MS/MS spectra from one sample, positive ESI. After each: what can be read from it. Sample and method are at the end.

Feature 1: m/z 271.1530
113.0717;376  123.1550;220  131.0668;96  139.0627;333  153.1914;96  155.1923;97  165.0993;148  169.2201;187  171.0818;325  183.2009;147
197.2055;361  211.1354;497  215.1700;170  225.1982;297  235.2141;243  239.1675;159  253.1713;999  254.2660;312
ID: Tentative composition C14H23O5+. This scan alone may not settle the call. Much of the strong signal is not assigned to this ion. Observed at 5.1 min.

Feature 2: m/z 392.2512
290.1824;37  307.1838;52  308.1956;999 [C16H26N3O3+]  374.2424;488 [C21H32N3O3+]  392.2525;505 [precursor]
ID: C21H34N3O4+; most likely C21H33N3O4 as [M+H]+. No structure assigned. This scan alone may not settle the call. Observed at 5.1 min.

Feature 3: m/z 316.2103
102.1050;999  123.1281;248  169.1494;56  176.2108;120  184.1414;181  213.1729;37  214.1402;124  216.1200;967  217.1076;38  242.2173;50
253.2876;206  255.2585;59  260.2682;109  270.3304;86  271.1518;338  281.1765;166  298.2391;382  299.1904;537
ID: Ion formula C16H30NO5+; adduct and structure open. This scan alone may not settle the call. Much of the strong signal is not assigned to this ion. Observed at 5.2 min.

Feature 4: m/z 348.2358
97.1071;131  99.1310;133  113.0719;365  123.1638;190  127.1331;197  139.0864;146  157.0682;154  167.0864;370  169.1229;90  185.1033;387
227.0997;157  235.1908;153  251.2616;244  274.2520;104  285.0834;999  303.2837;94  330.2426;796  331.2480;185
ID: Tentative composition C17H34NO6+. This scan alone may not settle the call. Much of the strong signal is not assigned to this ion. Observed at 5.3 min.

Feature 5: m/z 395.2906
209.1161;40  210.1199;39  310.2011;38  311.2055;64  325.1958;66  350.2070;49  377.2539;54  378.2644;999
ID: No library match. Candidate ion formulas, none certain: C22H39N2O4+ 0.55. Precursor loses NH3 to 378.2644. Observed at 5.3 min.

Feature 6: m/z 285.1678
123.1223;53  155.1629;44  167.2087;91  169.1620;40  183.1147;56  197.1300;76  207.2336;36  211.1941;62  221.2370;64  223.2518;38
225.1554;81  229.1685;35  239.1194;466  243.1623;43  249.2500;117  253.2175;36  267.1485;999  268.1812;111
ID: Ion formula C15H25O5+; adduct and structure open. This scan alone may not settle the call. Much of the strong signal is not assigned to this ion. Observed at 5.4 min.

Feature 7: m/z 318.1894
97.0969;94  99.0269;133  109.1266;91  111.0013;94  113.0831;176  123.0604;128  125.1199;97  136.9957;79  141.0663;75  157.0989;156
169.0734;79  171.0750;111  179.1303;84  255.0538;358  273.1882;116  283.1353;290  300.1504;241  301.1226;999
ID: Ion formula C15H28NO6+; adduct and structure open. This scan alone may not settle the call. Much of the strong signal is not assigned to this ion. Observed at 5.4 min.

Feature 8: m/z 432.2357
105.0693;999 [C8H9+]  121.0643;359 [C8H9O+]  129.0542;66 [C6H9O3+]  130.1585;33  147.0646;88 [C6H11O4+]  267.1217;101 [C14H19O5+]  331.1289;31  387.1787;82 [C22H27O6+]
ID: Tentative composition C24H34NO6+. Observed at 5.4 min.

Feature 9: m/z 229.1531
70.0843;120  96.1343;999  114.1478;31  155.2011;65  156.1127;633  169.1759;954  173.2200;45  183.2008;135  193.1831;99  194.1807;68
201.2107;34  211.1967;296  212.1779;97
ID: Ion formula C11H21N2O3+; adduct and structure open. This scan alone may not settle the call. Much of the strong signal is not assigned to this ion. Observed at 5.6 min.

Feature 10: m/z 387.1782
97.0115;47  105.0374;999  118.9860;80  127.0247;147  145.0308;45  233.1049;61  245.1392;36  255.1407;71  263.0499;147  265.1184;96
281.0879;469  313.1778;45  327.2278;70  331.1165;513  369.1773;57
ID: Tentative composition C22H27O6+. Much of the strong signal is not assigned to this ion. Observed at 5.6 min.

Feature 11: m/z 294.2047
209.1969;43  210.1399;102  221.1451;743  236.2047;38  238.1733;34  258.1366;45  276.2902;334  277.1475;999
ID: Tentative composition C17H28NO3+. This scan alone may not settle the call. Much of the strong signal is not assigned to this ion. Observed at 5.7 min.

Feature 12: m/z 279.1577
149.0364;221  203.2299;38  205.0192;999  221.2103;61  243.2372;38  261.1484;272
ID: Ion formula C16H23O4+; adduct and structure open. This scan alone may not settle the call. Much of the strong signal is not assigned to this ion. Observed at 5.7 min.

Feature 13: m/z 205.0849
109.1007;55  121.1007;71 [C9H13+]  135.0800;195 [C9H11O+]  135.1166;100  145.1011;67  147.1162;70  149.0593;282 [C9H9O2+]  149.0956;139 [C10H13O+]  149.1319;90  159.0798;138 [C11H11O+]
159.1163;119  163.1114;195  177.0542;179 [C10H9O3+]  177.0905;384 [C11H13O2+]  177.1269;407  187.1113;221  187.1476;123  205.0857;999 [precursor]
ID: Ion formula C12H13O3+; adduct and structure open. Observed at 5.7 min.

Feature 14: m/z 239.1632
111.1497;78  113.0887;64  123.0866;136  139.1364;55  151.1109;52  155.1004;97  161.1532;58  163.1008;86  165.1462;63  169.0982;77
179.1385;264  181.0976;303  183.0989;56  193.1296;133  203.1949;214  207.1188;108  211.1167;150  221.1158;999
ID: Ion formula C14H23O3+; adduct and structure open. This scan alone may not settle the call. Much of the strong signal is not assigned to this ion. Observed at 5.7 min.

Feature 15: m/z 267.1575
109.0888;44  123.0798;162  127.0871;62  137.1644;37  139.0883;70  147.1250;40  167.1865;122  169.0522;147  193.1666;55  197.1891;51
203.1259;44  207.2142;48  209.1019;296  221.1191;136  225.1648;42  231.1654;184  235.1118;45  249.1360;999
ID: Ion formula C15H23O4+; adduct and structure open. This scan alone may not settle the call. Much of the strong signal is not assigned to this ion. Observed at 5.7 min.

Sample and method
Species: Homo sapiens
MS platform: LTQ Orbitrap Velos
Preparation in this study: MPLEx chloroform/methanol extraction, lipid (organic) phase analysed by LC-MS/MS on LTQ Orbitrap Velos, HSS T3 column, positive mode.
Time: 12 h
Extract: MPLEx chloroform phase (lipids)
Material: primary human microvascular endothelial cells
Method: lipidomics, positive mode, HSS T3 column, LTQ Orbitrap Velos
Treatment: icMERS-CoV infection
Study: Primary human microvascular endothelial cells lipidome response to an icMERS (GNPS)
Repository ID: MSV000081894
